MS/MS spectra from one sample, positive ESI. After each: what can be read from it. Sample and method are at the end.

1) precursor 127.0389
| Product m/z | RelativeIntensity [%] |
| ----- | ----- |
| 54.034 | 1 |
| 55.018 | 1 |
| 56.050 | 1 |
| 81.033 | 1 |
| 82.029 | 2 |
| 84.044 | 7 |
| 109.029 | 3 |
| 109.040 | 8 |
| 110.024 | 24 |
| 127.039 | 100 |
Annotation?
Composition C6H7O3+; not identified further. tR 377 s.

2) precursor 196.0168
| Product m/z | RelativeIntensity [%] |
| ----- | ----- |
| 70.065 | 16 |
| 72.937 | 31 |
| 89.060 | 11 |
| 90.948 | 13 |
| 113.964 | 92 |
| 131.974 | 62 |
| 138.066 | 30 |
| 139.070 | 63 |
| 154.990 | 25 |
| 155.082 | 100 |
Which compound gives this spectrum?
Likely iron adduct ion: FeC6H10N3O+. (p = 0.91). tR 377 s.

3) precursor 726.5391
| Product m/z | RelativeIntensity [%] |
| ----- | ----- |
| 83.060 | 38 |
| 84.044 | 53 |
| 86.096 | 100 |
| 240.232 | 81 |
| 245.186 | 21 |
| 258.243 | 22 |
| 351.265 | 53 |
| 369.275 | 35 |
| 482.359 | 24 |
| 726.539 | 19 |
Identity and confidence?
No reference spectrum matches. Candidate ion formulas, none certain: C38H72N5O8+ (100% of fragment height). By mass alone: 86.096 C5H12N+, 84.044 C4H6NO+, 83.060 C4H7N2+. Commonly read as 86.096 (leucine or isoleucine immonium), 84.044 (glutamate or glutamine fragment), though other structures fit. tR 378 s.

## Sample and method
Organism or sample type: Bacillus licheniformis
Acquired on: Q Exactive Plus
Preparation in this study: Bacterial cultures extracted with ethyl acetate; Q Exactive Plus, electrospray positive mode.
Sample metadata: extract: ethyl acetate; method: Q Exactive Plus, positive ESI; material: bacterial culture extract from marine coral isolate
Data set: 18 Bacterial Strains 03092020
